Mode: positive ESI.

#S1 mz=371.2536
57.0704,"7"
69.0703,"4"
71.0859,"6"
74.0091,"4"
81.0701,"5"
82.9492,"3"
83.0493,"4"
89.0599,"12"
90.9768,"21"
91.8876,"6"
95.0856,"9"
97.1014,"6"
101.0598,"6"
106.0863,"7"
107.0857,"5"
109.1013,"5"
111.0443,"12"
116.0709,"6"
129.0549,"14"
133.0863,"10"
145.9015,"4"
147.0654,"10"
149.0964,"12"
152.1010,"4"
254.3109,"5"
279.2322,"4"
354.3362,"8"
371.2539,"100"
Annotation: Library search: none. No confident formula. Low-mass fragments fit 149.0964 C10H13O+, 147.0654 C6H11O4+, 133.0863 C6H13O3+, 129.0549 C6H9O3+, 116.0709 C5H10NO2+, 111.0443 C6H7O2+, 109.1013 C8H13+, 107.0857 C8H11+, 106.0863 C4H12NO2+, 101.0598 C5H9O2+, 97.1014 C7H13+, 95.0856 C7H11+, 89.0599 C4H9O2+, 83.0493 C5H7O+, 81.0701 C6H9+, 71.0859 C5H11+, 69.0703 C5H9+, 57.0704 C4H9+. It comes off at 397 s.

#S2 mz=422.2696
57.0704,"90" C4H9+
69.0703,"37" C5H9+
71.0859,"58" C5H11+
81.0700,"39" C6H9+
83.0856,"18" C6H11+
85.1012,"42" C6H13+
86.0965,"37" C5H12N+
89.0598,"100"
90.9768,"19"
95.0856,"22" C7H11+
97.1013,"18" C7H13+
107.0857,"19" C8H11+
109.1013,"30" C8H13+
112.0759,"58" C6H10NO+
121.1015,"15" C9H13+
123.1171,"15" C9H15+
133.0863,"45"
140.1076,"20" C8H14NO+
149.0236,"25" C8H5O3+
152.9948,"19"
155.0104,"17"
162.9793,"22"
163.0965,"16"
165.0911,"23" C10H13O2+
180.9900,"88"
195.1233,"45"
286.1439,"16" C17H20NO3+ (loss of C10H16)
422.2702,"16" precursor
Annotation: Ion C27H36NO3+, likely [M+H]+ of C27H35NO3; structure open. This scan alone may not settle the call. Estimated probability 0.74. It comes off at 387 s.

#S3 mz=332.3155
57.0704,"15" C4H9+
67.0546,"10" C5H7+
69.0702,"16" C5H9+
71.0858,"14" C5H11+
81.0700,"22" C6H9+
83.0857,"20" C6H11+
85.1014,"7" C6H13+
93.0699,"11" C7H9+
95.0857,"19" C7H11+
97.0650,"13" C6H9O+
97.1013,"15" C7H13+
105.0337,"8"
107.0856,"9" C8H11+
109.1014,"11" C8H13+
111.0807,"8" C7H11O+
111.1170,"10" C8H15+
121.1015,"25" C9H13+
135.1172,"23" C10H15+ (loss of C9H27NO3)
137.0602,"6"
149.0600,"100"
149.1327,"15" C11H17+ (loss of C8H25NO3)
150.0630,"12"
163.1486,"10" C12H19+ (loss of C7H23NO3)
191.1799,"6"
247.2423,"35" C18H31+ (loss of CH11NO3)
265.2528,"41" C18H33O+ (loss of CH9NO2)
266.2559,"6"
297.2791,"34" C19H37O2+ (loss of H2O + NH3)
Annotation: Ion formula C19H42NO3+; adduct and structure open. Likely class: Fatty Acyls. Estimated probability 0.98. It comes off at 405 s.

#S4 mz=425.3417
67.0546,"5" C5H7+
69.0703,"15" C5H9+
81.0701,"30" C6H9+
83.0857,"9" C6H11+
93.0700,"7" C7H9+
95.0856,"27" C7H11+
97.1013,"8" C7H13+
105.0701,"6" C8H9+
107.0857,"9" C8H11+
109.1014,"28" C8H13+
119.0858,"6" C9H11+
121.1014,"12" C9H13+
123.1171,"15" C9H15+
133.1015,"6" C10H13+
135.1172,"8" C10H15+
137.1330,"5" C10H17+
147.1170,"6" C11H15+
149.0963,"8" C10H13O+
149.1327,"12" C11H17+
151.0757,"6" C9H11O2+
159.1168,"6" C12H15+
163.1483,"5" C12H19+
165.0912,"100" C10H13O2+
166.0946,"11"
189.1641,"4" C14H21+
191.1072,"6" C12H15O2+
191.1800,"4" C14H23+
205.1228,"9" C13H17O2+
Annotation: Tentatively alpha-Tocotrienol, CC(C)=CCCC(C)=CCCC(C)=CCCC1(C)CCc2c(C)c(O)c(C)c(C)c2O1 (C29H44O2, [M+H]+). Likely class: Prenol lipids. Estimated probability 0.53. It comes off at 400 s.
Ranked candidates for C29H44O2 [M+H]+: alpha-Tocotrienol, CC(C)=CCCC(C)=CCCC(C)=CCCC1(C)CCc2c(C)c(O)c(C)c(C)c2O1 (0.53); C=CC(=C(C)CCC=C(C)CCCC(C)C)C1(C)CCc2c(C)c(O)c(C)c(C)c2O1 (0.03); something else (0.44)

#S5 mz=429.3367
55.0547,"6" C4H7+
57.0704,"7" C4H9+
69.0702,"36" C5H9+
70.0736,"7"
81.0701,"9" C6H9+
83.0857,"14" C6H11+
84.0890,"5"
95.0856,"9" C7H11+
97.1013,"7" C7H13+
109.1014,"6" C8H13+
111.1170,"5" C8H15+
149.0963,"13" C10H13O+
150.0996,"5"
151.0756,"6" C9H11O2+
163.1119,"6" C11H15O+
165.0912,"100" C10H13O2+
166.0946,"56"
167.0976,"6"
177.0913,"6" C11H13O2+
191.1072,"8" C12H15O2+
192.1105,"5"
203.1073,"4" C13H15O2+
203.1434,"9" C14H19O+
205.1227,"9" C13H17O2+
206.1261,"7"
Annotation: Tentative composition C28H45O3+. This ion alone may not settle the call. Estimated probability 0.85. It comes off at 406 s.

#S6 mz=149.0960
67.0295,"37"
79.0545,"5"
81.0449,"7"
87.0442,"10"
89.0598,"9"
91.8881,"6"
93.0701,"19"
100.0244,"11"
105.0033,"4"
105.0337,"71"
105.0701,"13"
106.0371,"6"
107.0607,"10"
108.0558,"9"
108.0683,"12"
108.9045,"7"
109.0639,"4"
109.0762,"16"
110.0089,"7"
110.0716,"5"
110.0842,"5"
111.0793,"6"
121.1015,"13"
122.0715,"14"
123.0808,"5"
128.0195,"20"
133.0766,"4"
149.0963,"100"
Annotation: Tentative composition C10H13O+. It comes off at 393 s.

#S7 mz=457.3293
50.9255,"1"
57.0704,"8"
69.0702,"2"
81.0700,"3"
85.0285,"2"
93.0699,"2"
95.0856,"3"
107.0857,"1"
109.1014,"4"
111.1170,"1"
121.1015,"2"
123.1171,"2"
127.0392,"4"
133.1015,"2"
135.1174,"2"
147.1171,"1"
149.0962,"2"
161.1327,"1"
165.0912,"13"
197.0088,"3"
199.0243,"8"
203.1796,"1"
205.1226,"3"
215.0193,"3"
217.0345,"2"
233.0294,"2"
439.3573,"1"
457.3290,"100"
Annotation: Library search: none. No confident formula. Low-mass fragments fit 161.1327 C12H17+, 149.0962 C10H13O+, 147.1171 C11H15+, 135.1174 C10H15+, 133.1015 C10H13+, 127.0392 C6H7O3+, 123.1171 C9H15+, 121.1015 C9H13+, 111.1170 C8H15+, 109.1014 C8H13+, 107.0857 C8H11+, 95.0856 C7H11+, 93.0699 C7H9+, 85.0285 C4H5O2+, 81.0700 C6H9+, 69.0702 C5H9+, 57.0704 C4H9+. It comes off at 405 s.

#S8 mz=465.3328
55.0547,"10" C4H7+
57.0704,"62" C4H9+
67.0545,"10" C5H7+
69.0703,"17" C5H9+
71.0859,"75" C5H11+
81.0700,"14" C6H9+
83.0857,"17" C6H11+
85.1013,"68" C6H13+
89.0598,"100"
95.0856,"20" C7H11+
97.1013,"16" C7H13+
103.0389,"10" C4H7O3+
107.0856,"8" C8H11+
109.1014,"18" C8H13+
121.1015,"7" C9H13+
133.0862,"66"
135.1174,"7" C10H15+
149.0964,"15" C10H13O+
151.0755,"29" C9H11O2+
165.0914,"21" C10H13O2+
166.0944,"9"
177.1123,"15"
188.0710,"18"
239.1494,"21"
404.3608,"8"
429.3379,"10" C28H45O3+ (loss of CHNa)
449.3839,"20"
465.3339,"85" precursor
Annotation: Tentative composition C29H46NaO3+. This ion alone may not settle the call. Estimated probability 0.83. It comes off at 389 s.

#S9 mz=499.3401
71.0858,"3" C5H11+
81.0700,"5" C6H9+
89.0599,"7"
90.9768,"5"
95.0856,"5" C7H11+
105.0701,"10" C8H9+
109.1014,"5" C8H13+
121.0650,"6" C8H9O+
121.1016,"4" C9H13+
133.0864,"4"
133.1014,"5" C10H13+
135.1173,"7" C10H15+
147.1171,"5" C11H15+
149.1328,"4" C11H17+
161.1324,"3" C12H17+
163.1483,"3" C12H19+
165.0911,"3" C10H13O2+
175.1486,"4" C13H19+
201.1644,"3" C15H21+
215.1799,"6" C16H23+
226.9518,"4"
315.1806,"4"
321.2578,"16"
322.2622,"3"
339.2683,"14" C24H35O+ (loss of C5H13NaO4)
447.3264,"19"
448.3301,"4"
499.3399,"100" precursor
Annotation: Tentative composition C29H48NaO5+. This ion alone may not settle the call. Estimated probability 0.87. It comes off at 398 s.

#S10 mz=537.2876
81.0701,"4" C6H9+
87.0594,"2"
90.9769,"2"
91.8876,"2"
93.0700,"2" C7H9+
95.0854,"3" C7H11+
121.1015,"2" C9H13+
135.1170,"2" C10H15+
142.0267,"3"
145.0864,"5" C7H13O3+
163.1487,"3" C12H19+
212.0790,"2"
282.2795,"2"
384.3469,"2"
391.3568,"2"
421.2377,"3" C25H31N3O3+•
422.2458,"6" C25H32N3O3+ (loss of C8H5N)
435.2551,"3" C29H31N4+ (loss of C4H6O3)
436.2604,"4"
437.2706,"14" C29H33N4+ (loss of C4H4O3)
438.2739,"6"
463.2496,"2" C30H31N4O+ (loss of C3H6O2)
505.3332,"2"
509.2927,"24" C32H37N4O2+ (loss of CO)
510.2958,"9"
521.2560,"2" C32H33N4O3+ (loss of CH4)
522.2629,"3" C32H34N4O3+•
537.2877,"100" precursor
Annotation: Tentative composition C33H37N4O3+. This scan alone may not settle the call. Estimated probability 0.78. It comes off at 395 s.
Ranked candidates for C33H36N4O3 [M+H]+: C=Cc1c(C)c2cc3nc(c(C)c4nc(cc5[nH]c(cc1[nH]2)c(C)c5CC)C(C)=C4)C(CCC(=O)OC=O)C3C (0.14); C=Cc1c2[nH]c(c1C)C=C1NC(=C3c4[nH]c(c(C)c4C(=O)C3C(=O)O)C=c3[nH]c(c(C)c3CC)=C2)C(CC)C1C (0.04); C=Cc1c2[nH]c(c1C)C=C1NC(=C3CC(=O)OC(=O)c4c3[nH]c(c4C)C=c3[nH]c(c(C)c3CC)=C2)C(CC)C1C (0.03); something else (0.79)

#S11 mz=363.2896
57.0704,"29" C4H9+
59.0496,"5" C3H7O+
69.0702,"5" C5H9+
71.0858,"30" C5H11+
81.0700,"8" C6H9+
85.0761,"5"
85.1013,"14" C6H13+
89.0598,"83"
90.9767,"14"
95.0856,"8" C7H11+
107.0705,"5" C4H11O3+
109.0650,"6" C7H9O+
109.1014,"5" C8H13+
121.1015,"4" C9H13+
123.0807,"15" C8H11O+
133.0863,"18"
151.0967,"66"
158.9640,"7"
179.1434,"100" C12H19O+ (loss of C11H20O2)
180.1467,"13"
307.2271,"4" C19H31O3+ (loss of C4H8)
331.2635,"7" C22H35O2+ (loss of CH4O)
344.3320,"7"
345.3352,"5"
347.3157,"12"
363.2896,"90" precursor
Annotation: Tentative composition C23H39O3+. This ion alone may not settle the call. Estimated probability 0.75. It comes off at 403 s.

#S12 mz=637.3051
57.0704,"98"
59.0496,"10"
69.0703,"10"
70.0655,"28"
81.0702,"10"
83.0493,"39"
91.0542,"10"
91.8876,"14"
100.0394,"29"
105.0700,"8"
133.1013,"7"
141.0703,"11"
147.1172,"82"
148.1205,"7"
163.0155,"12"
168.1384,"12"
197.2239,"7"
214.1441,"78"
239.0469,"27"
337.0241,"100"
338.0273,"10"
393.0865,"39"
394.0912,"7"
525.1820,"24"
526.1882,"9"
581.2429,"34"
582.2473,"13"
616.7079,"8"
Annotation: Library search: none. No confident formula. Mass differences fit C4H8 to 581.2429. Low-mass fragments fit 168.1384 C10H18NO+, 147.1172 C11H15+, 141.0703 C11H9+, 133.1013 C10H13+, 105.0700 C8H9+, 100.0394 C4H6NO2+, 91.0542 C7H7+, 83.0493 C5H7O+, 81.0702 C6H9+, 70.0655 C4H8N+, 69.0703 C5H9+, 59.0496 C3H7O+, 57.0704 C4H9+. It comes off at 405 s.

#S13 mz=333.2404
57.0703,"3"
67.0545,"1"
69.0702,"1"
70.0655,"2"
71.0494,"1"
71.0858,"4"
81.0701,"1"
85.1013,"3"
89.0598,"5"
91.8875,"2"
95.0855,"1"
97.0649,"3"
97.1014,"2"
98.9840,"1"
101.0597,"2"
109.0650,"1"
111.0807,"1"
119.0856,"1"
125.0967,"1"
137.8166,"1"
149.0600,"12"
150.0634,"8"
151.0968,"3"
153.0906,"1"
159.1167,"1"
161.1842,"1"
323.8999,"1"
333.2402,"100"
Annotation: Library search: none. No confident formula. Low-mass fragments fit 159.1167 C12H15+, 151.0968 C6H15O4+, 125.0967 C8H13O+, 119.0856 C9H11+, 111.0807 C7H11O+, 109.0650 C7H9O+, 101.0597 C5H9O2+, 97.1014 C7H13+, 97.0649 C6H9O+, 95.0855 C7H11+, 89.0598 C4H9O2+, 85.1013 C6H13+, 81.0701 C6H9+, 71.0858 C5H11+, 71.0494 C4H7O+, 70.0655 C4H8N+, 69.0702 C5H9+, 67.0545 C5H7+, 57.0703 C4H9+. It comes off at 396 s.

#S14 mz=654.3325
57.0704,"91" C4H9+
83.0493,"34" C5H7O+
91.0542,"10" C7H7+
133.1016,"5" C10H13+
141.0701,"6" C11H9+
147.1172,"83" C11H15+
148.1204,"9"
159.0805,"5" C11H11O+
161.1326,"10" C12H17+
175.0159,"5" C6H8O4P+
227.0470,"6" C10H12O4P+
239.0470,"25" C11H12O4P+
295.1095,"6" C15H20O4P+
337.0239,"100" C11H15O8P2+
338.0277,"12"
393.0865,"39" C15H23O8P2+
394.0899,"8"
469.1179,"13" C21H27O8P2+ (loss of C12H27N)
525.1818,"32" C25H35O8P2+ (loss of C8H19N)
526.1859,"10"
581.2433,"51" C29H43O8P2+ (loss of C4H11N)
582.2471,"15"
637.3056,"23" C33H51O8P2+ (loss of NH3)
638.3096,"7"
Annotation: Ion C33H54NO8P2+, likely [M+NH4]+ of C33H50O8P2; structure open. Estimated probability 0.76. It comes off at 404 s.
Ranked candidates for C33H50O8P2 [M+NH4]+: CC(C)(C)c1ccc(OP2(=O)OCC3(CO2)COP(=O)(Oc2ccc(C(C)(C)C)cc2C(C)(C)C)OC3)c(C(C)(C)C)c1 (0.39); something else (0.61)

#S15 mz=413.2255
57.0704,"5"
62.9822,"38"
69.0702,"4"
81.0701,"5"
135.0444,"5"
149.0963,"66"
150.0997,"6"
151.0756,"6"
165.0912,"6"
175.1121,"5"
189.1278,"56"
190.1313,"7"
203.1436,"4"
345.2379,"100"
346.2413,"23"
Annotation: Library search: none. No confident formula. Low-mass fragments fit 151.0756 C9H11O2+, 149.0963 C10H13O+, 57.0704 C4H9+. It comes off at 399 s.

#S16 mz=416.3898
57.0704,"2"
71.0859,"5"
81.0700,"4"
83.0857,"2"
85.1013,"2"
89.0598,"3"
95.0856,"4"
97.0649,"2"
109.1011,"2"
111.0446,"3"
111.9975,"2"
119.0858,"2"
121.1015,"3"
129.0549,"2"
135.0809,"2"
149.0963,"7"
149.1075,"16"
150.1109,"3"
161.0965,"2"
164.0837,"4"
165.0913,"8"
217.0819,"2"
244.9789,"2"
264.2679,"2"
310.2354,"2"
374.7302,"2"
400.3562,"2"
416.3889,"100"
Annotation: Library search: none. No confident formula. Low-mass fragments fit 165.0913 C10H13O2+, 149.1075 C9H13N2+, 149.0963 C10H13O+, 135.0809 C9H11O+, 129.0549 C6H9O3+, 121.1015 C9H13+, 119.0858 C9H11+, 111.0446 C6H7O2+, 109.1011 C8H13+, 97.0649 C6H9O+, 95.0856 C7H11+, 89.0598 C4H9O2+, 85.1013 C6H13+, 83.0857 C6H11+, 81.0700 C6H9+, 71.0859 C5H11+, 57.0704 C4H9+. It comes off at 387 s.

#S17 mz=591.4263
57.0704,"5" C4H9+
81.0701,"18" C6H9+
137.0601,"5" C8H9O2+
411.3349,"4"
411.3625,"100" C29H47O+ (loss of C6H12O6)
412.3659,"32"
429.3718,"5"
Annotation: Tentatively CCC(CCC(C)C1CCC2C3C(=O)C=C4CC(OC5OC(CO)C(O)C(O)C5O)CCC4(C)C3CCC12C)C(C)C or a related isomer (C35H58O7, [M+H]+). Likely class: Steroids and steroid derivatives. Estimated probability 0.64. It comes off at 394 s.
Ranked candidates for C35H58O7 [M+H]+: CCC(CCC(C)C1CCC2C3C(=O)C=C4CC(OC5OC(CO)C(O)C(O)C5O)CCC4(C)C3CCC12C)C(C)C (0.64); something else (0.36)

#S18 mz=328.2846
57.0704,"17" C4H9+
67.0546,"21" C5H7+
69.0702,"18" C5H9+
71.0859,"6" C5H11+
81.0701,"39" C6H9+
83.0857,"13" C6H11+
93.0699,"11" C7H9+
95.0856,"42" C7H11+
97.1012,"18" C7H13+
98.9843,"38"
107.0858,"11" C8H11+
109.1014,"30" C8H13+
111.1172,"7" C8H15+
121.1015,"19" C9H13+
123.1171,"16" C9H15+
125.0964,"9" C8H13O+
127.1119,"10" C8H15O+
133.1017,"6" C10H13+ (loss of C9H25NO3)
135.1172,"18" C10H15+ (loss of C9H23NO3)
137.1331,"6" C10H17+ (loss of C9H21NO3)
139.1122,"7" C9H15O+ (loss of C10H23NO2)
149.1328,"7" C11H17+ (loss of C8H21NO3)
169.1224,"10" C10H17O2+ (loss of C9H21NO)
243.2109,"9" C18H27+ (loss of CH11NO3)
261.2215,"19" C18H29O+ (loss of CH9NO2)
279.2321,"100" C18H31O2+ (loss of CH7NO)
280.2355,"23"
311.2582,"26" C19H35O3+ (loss of NH3)
Annotation: A weak lead: FA 18:2;O methyl ester, C19H34O3, [M+NH4]+. Estimated probability 0.57. It comes off at 395 s.

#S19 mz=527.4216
57.0704,"28" C4H9+
67.9605,"4"
69.0702,"5" C5H9+
71.0859,"25" C5H11+
73.0652,"5" C4H9O+
83.0855,"9" C6H11+
83.8887,"4"
85.0286,"8" C4H5O2+
85.1014,"14" C6H13+
89.0598,"93"
90.0630,"7"
95.0856,"7" C7H11+
105.0701,"11" C8H9+
109.1013,"6" C8H13+
133.0863,"50"
134.0899,"7"
165.0914,"6" C10H13O2+
177.1125,"10"
178.1155,"5"
283.1756,"5"
323.1958,"9"
327.2017,"13"
357.3270,"14" C24H41N2+ (loss of C9H14O3)
358.3306,"7"
420.3866,"5"
465.6526,"5"
509.4089,"11"
527.4227,"100" precursor
Annotation: Tentative composition C33H55N2O3+. Estimated probability 0.61. It comes off at 388 s.

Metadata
Species: Homo sapiens
MS platform: Q Exactive
Study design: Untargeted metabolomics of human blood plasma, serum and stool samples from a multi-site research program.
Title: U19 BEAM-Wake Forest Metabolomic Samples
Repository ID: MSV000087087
